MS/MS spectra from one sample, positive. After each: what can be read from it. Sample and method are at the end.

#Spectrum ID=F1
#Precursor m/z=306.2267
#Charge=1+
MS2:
(70.066 95)
(72.081 24)
(83.049 15) (C5H7O+)
(84.081 27)
(86.097 61)
(95.049 61) (C6H7O+)
(99.044 54) (C5H7O2+)
(101.060 17) (C5H9O2+)
(107.049 21) (C7H7O+)
(107.085 18) (C8H11+)
(108.053 14)
(109.065 27) (C7H9O+)
(110.071 17)
(111.081 18) (C7H11O+)
(116.071 24)
(118.087 20)
(119.922 14)
(123.081 20) (C8H11O+)
(125.060 13) (C7H9O2+)
(130.087 26)
(137.060 72) (C8H9O2+)
(143.107 20) (C8H15O2+)
(149.096 28) (C10H13O+)
(150.943 15)
(153.091 100) (C9H13O2+)
(191.070 20)
(207.139 97) (C13H19O2+ (C2H13NO3 lost))
(225.149 92) (C13H21O3+ (C2H11NO2 lost))
(265.068 29)
(282.976 17)
(298.748 15)
$$$$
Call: Ion formula probably C15H32NO5+. This scan alone may not settle the call. Retention time: 1.4 min.

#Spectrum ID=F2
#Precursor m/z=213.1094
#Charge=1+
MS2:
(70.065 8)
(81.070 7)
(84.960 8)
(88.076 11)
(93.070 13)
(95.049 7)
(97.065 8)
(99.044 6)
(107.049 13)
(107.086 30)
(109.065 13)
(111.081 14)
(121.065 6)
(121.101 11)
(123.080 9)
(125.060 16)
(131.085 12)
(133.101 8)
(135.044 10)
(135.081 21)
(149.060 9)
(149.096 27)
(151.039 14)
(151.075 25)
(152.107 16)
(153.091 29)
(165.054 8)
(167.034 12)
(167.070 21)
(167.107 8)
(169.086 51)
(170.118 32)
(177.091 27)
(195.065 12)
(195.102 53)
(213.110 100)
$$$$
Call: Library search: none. No formula scored well. Fragments with one fitting formula: 88.076 C4H10NO+. Retention time: 1.4 min.

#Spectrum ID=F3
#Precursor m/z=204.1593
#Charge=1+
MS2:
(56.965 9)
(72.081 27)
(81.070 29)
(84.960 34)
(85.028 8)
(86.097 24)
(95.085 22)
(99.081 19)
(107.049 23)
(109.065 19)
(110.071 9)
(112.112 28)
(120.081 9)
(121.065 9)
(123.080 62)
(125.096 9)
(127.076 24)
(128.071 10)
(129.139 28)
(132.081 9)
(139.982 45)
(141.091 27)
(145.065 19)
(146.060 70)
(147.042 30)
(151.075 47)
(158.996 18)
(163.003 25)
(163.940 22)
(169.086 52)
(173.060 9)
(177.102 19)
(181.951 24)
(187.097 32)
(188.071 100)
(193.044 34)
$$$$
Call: Ion formula probably C10H22NO3+. Some main peaks are unassigned, so the spectrum may be mixed. Retention time: 1.4 min.

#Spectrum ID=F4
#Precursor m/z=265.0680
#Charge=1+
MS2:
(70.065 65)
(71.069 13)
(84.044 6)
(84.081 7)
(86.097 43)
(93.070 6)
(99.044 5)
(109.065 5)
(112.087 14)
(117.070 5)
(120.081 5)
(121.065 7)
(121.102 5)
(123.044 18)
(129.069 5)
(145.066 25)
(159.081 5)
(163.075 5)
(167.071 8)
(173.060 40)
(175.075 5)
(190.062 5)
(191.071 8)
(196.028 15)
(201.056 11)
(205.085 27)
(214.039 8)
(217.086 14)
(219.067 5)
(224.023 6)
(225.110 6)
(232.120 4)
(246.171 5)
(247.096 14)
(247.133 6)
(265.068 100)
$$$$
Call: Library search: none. No formula scored well. Fragments with one fitting formula: 123.044 C7H7O2+, 112.087 C5H10N3+, 109.065 C7H9O+, 93.070 C7H9+, 86.097 C5H12N+, 84.081 C5H10N+, 84.044 C4H6NO+. Retention time: 1.3 min.

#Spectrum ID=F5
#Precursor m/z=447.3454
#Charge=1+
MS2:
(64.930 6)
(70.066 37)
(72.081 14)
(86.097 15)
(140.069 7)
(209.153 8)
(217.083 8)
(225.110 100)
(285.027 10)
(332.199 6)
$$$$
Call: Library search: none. No formula scored well. Fragments with one fitting formula: 86.097 C5H12N+, 72.081 C4H10N+, 70.066 C4H8N+. Retention time: 1.4 min.

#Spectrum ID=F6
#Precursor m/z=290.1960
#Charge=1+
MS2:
(56.050 6)
(70.066 22)
(72.081 7)
(84.081 28)
(84.960 6)
(85.029 5) (C4H5O2+)
(85.065 9) (C5H9O+)
(86.097 47)
(95.049 6) (C6H7O+)
(95.086 9) (C7H11+)
(109.065 6) (C7H9O+)
(109.101 6) (C8H13+)
(116.071 8)
(120.081 56)
(121.101 6)
(123.044 66) (C7H7O2+)
(126.055 9)
(127.075 6) (C7H11O2+)
(129.103 26)
(136.076 8)
(139.039 100) (C7H7O3+)
(144.103 10)
(147.044 23) (C9H7O2+)
(149.096 9) (C10H13O+)
(151.075 9) (C9H11O2+)
(165.055 22)
(167.071 5)
(167.107 7)
(191.107 5) (C12H15O2+ (C2H13NO3 lost))
(207.065 6)
(209.117 11) (C12H17O3+ (C2H11NO2 lost))
(237.112 12)
(245.069 5)
(248.902 22)
(255.123 7)
(259.116 7)
$$$$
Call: Ion formula probably C14H28NO5+. This spectrum alone may not be enough to confirm it. Retention time: 1.4 min.

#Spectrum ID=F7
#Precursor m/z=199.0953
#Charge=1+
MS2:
(55.935 8)
(71.049 9) (C4H7O+)
(74.097 75)
(79.054 8) (C6H7+)
(81.070 9) (C6H9+)
(93.070 32) (C7H9+)
(94.065 9)
(95.049 60) (C6H7O+)
(97.065 11) (C6H9O+)
(99.044 18) (C5H7O2+)
(100.076 21)
(107.049 16) (C7H7O+ (C3H8O3 lost))
(107.085 12) (C8H11+ (C2H4O4 lost))
(109.065 11) (C7H9O+ (C3H6O3 lost))
(111.081 19) (C7H11O+ (C3H4O3 lost))
(121.065 32) (C8H9O+ (C2H6O3 lost))
(123.044 9) (C7H7O2+ (C3H8O2 lost))
(125.002 19)
(128.951 43)
(135.081 28) (C9H11O+ (CH2O2 + H2O lost))
(135.946 13)
(139.075 23) (C8H11O2+ (C2H4O2 lost))
(140.047 36) (C7H8O3+•)
(146.961 32)
(153.091 23) (C9H13O2+ (CH2O2 lost))
(153.956 11)
(154.086 13)
(155.070 9) (C8H11O3+ (C2H4O lost))
(158.003 10)
(158.961 19)
(163.076 24) (C10H11O2+ (2 H2O lost))
(166.063 9)
(167.071 19) (C9H11O3+ (CH4O lost))
(176.982 20)
(181.086 100) (C10H13O3+ (H2O lost))
(199.094 48) (C10H15O4+ (precursor))
$$$$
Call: C10H15O4+; most likely C10H14O4 as [M+H]+. No structure assigned. This scan alone may not settle the call. Retention time: 1.3 min.
Candidates for C10H14O4 [M+H]+, with the chance of each: 1-(2-methyl-5-oxooxolan-2-yl)pentane-1,4-dione, CC(=O)CCC(=O)C1(C)CCC(=O)O1 0.21 | none of these 0.79

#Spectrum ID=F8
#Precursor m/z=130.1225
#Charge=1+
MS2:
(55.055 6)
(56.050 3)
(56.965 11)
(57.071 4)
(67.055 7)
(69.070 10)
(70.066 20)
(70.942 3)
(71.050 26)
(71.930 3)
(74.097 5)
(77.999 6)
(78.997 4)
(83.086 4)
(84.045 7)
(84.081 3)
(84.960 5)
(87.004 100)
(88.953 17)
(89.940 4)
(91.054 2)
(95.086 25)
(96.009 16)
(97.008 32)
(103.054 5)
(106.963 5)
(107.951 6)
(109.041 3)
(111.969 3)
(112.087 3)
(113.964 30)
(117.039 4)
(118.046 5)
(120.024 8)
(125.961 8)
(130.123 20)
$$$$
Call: C7H16NO+; most likely C7H15NO as [M+H]+. No structure assigned. Some main peaks are unassigned, so the spectrum may be mixed. Retention time: 1.3 min.

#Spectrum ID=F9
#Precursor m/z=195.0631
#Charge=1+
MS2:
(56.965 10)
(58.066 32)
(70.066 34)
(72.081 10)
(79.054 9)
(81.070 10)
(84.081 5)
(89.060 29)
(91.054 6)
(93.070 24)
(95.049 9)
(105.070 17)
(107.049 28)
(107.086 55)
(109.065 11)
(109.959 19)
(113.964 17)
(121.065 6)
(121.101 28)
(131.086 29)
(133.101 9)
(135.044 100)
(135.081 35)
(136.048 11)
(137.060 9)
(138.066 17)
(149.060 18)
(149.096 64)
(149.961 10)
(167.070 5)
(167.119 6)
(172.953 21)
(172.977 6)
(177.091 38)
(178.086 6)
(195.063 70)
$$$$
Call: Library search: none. No formula scored well. Fragments with one fitting formula: 138.066 C6H8N3O+, 95.049 C6H7O+, 93.070 C7H9+, 89.060 C4H9O2+, 81.070 C6H9+, 79.054 C6H7+, 58.066 C3H8N+. Retention time: 1.4 min.

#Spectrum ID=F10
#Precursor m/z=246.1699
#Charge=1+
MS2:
(60.081 54) (C3H10N+)
(70.066 37) (C4H8N+)
(72.081 65) (C4H10N+)
(81.070 24) (C6H9+)
(84.045 15) (C4H6NO+)
(84.081 14) (C5H10N+)
(84.960 14)
(85.029 30) (C4H5O2+)
(86.097 54) (C5H12N+)
(95.049 15) (C6H7O+)
(99.044 31) (C5H7O2+)
(102.037 15)
(109.065 12) (C7H9O+)
(118.087 11) (C5H12NO2+)
(119.086 12) (C9H11+)
(121.065 13) (C8H9O+)
(124.087 13)
(125.060 28) (C7H9O2+)
(144.081 12) (C10H10N+)
(145.134 13)
(146.060 30)
(151.075 33) (C9H11O2+ (C3H13NO2 lost))
(165.091 46) (C10H13O2+ (C2H11NO2 lost))
(169.086 14) (C9H13O3+ (C3H11NO lost))
(183.101 79) (C10H15O3+ (C2H9NO lost))
(187.097 15) (C9H15O4+ (C3H9N lost))
(188.070 100)
(193.086 28)
(193.123 11) (C12H17O2+ (2 H2O + NH3 lost))
(201.043 11)
(201.160 42)
(211.097 13)
(211.134 14) (C12H19O3+ (H2O + NH3 lost))
(228.197 12)
(242.133 12)
(246.170 15) (C12H24NO4+ (precursor))
$$$$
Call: Ion formula probably C12H24NO4+. Retention time: 1.3 min.

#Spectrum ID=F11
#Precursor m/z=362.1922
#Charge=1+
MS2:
(56.050 5) (C3H6N+)
(72.081 6) (C4H10N+)
(74.060 31) (C3H8NO+)
(84.045 10) (C4H6NO+)
(86.097 17) (C5H12N+)
(101.071 16) (C4H9N2O+)
(102.055 14) (C4H8NO2+)
(102.091 2)
(116.071 2)
(132.102 16) (C6H14NO2+)
(137.060 3)
(140.070 54) (C7H10NO2+)
(141.065 2)
(158.082 9) (C7H12NO3+)
(159.077 6) (C6H11N2O3+)
(159.113 2)
(164.107 2)
(167.070 19) (C9H11O3+)
(168.066 23) (C8H10NO3+)
(170.045 7) (C7H8NO4+)
(175.108 6) (C7H15N2O3+)
(176.092 2)
(185.092 17) (C8H13N2O3+)
(186.076 2)
(187.071 2)
(197.128 12) (C10H17N2O2+)
(200.127 12) (C10H18NO3+)
(203.103 100) (C8H15N2O4+)
(213.087 2)
(218.138 2)
(231.098 69) (C9H15N2O5+)
(232.101 2)
(232.928 2)
(243.134 15) (C11H19N2O4+)
(283.127 2)
(307.164 2)
$$$$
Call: Tentatively Thr-Glu-Ile, CCC(C)C(NC(=O)C(CCC(=O)O)NC(=O)C(N)C(C)O)C(=O)O or a related isomer (C15H27N3O7, [M+H]+). Retention time: 1.3 min.
Candidates for C15H27N3O7 [M+H]+, with the chance of each: Thr-Glu-Leu, CC(C)CC(NC(=O)C(CCC(=O)O)NC(=O)C(N)C(C)O)C(=O)O 0.25 | Thr-Glu-Ile, CCC(C)C(NC(=O)C(CCC(=O)O)NC(=O)C(N)C(C)O)C(=O)O 0.09 | none of these 0.66

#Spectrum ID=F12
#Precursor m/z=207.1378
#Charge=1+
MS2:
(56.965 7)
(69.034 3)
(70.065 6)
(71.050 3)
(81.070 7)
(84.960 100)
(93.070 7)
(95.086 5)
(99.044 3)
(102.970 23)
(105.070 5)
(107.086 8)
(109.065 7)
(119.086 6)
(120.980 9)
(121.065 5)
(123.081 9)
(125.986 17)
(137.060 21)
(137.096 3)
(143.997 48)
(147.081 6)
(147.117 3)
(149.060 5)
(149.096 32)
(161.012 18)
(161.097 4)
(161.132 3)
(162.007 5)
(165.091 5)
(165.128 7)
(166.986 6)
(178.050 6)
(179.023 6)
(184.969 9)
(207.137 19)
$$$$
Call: The ion is C13H19O2+. This scan alone may not settle the call. Some main peaks are unassigned, so the spectrum may be mixed. Retention time: 1.4 min.

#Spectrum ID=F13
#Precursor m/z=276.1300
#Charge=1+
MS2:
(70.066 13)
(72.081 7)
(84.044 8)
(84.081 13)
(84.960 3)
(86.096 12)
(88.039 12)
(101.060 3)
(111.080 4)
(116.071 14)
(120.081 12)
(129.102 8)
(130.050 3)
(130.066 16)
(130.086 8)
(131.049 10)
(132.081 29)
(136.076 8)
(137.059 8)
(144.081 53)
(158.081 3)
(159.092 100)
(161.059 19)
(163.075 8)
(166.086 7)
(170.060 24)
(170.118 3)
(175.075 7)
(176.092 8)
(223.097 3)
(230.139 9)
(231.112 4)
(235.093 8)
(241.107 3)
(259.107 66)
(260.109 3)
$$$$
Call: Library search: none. No formula scored well. Fragments with one fitting formula: 132.081 C9H10N+, 88.039 C3H6NO2+, 86.096 C5H12N+, 84.044 C4H6NO+, 72.081 C4H10N+, 70.066 C4H8N+. Retention time: 1.4 min.

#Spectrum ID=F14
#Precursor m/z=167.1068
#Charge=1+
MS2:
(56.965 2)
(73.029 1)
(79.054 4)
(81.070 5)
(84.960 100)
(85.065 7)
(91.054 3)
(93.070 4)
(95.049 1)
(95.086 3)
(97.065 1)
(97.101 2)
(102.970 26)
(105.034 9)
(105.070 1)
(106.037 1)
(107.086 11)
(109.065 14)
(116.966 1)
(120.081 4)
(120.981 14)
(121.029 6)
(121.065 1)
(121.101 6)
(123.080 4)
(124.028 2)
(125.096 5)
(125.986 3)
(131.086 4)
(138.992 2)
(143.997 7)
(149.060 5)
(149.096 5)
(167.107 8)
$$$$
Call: C10H15O2+; most likely C10H14O2 as [M+H]+. No structure assigned. Some main peaks are unassigned, so the spectrum may be mixed. Retention time: 1.4 min.

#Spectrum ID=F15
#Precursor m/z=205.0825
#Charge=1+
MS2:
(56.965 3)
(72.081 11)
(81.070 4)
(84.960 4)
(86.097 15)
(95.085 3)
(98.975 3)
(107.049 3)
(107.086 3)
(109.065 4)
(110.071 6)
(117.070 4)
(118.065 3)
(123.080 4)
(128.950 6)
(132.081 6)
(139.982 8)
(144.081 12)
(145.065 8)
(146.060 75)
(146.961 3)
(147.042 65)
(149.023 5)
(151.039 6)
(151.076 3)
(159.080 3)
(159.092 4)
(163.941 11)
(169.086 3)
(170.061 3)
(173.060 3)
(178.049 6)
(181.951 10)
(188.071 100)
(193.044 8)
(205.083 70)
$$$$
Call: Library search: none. No formula scored well. Fragments with one fitting formula: 72.081 C4H10N+. Retention time: 1.3 min.

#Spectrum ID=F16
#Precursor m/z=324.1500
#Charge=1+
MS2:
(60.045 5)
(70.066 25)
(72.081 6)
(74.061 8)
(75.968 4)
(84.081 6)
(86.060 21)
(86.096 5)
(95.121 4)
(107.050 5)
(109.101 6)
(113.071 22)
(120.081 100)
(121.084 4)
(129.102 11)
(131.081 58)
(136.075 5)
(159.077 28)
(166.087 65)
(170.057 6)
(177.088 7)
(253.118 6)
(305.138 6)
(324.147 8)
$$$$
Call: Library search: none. No formula scored well. Fragments with one fitting formula: 159.077 C6H11N2O3+, 131.081 C5H11N2O2+, 120.081 C8H10N+, 113.071 C5H9N2O+, 109.101 C8H13+, 86.096 C5H12N+, 86.060 C4H8NO+, 84.081 C5H10N+, 74.061 C3H8NO+, 72.081 C4H10N+, 70.066 C4H8N+, 60.045 C2H6NO+. Retention time: 1.4 min.

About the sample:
Source: Homo sapiens
Mass spectrometer: Q Exactive
Study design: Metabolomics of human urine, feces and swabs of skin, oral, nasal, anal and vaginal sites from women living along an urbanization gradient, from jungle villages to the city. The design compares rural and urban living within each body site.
Sample metadata: material: vagina; clinical group: healthy; method: C18 positive ESI, Q Exactive; extract: ethanol-water (9:1)
Dataset: Amerindians UrbanizationGradient
Tags: feces, urine, skin, urban
Repository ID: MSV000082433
